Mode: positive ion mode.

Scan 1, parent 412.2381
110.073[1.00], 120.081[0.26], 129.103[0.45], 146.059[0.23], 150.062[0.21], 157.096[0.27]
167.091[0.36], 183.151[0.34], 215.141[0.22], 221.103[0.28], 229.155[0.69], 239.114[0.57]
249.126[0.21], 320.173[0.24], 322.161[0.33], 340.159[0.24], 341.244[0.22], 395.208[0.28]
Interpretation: Unknown. Eluted at 204 s.

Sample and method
Organism or sample type: Homo sapiens
Acquired on: maXis
Study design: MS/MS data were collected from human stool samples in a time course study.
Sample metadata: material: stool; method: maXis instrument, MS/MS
Project: Human Stool Study from Human Stool
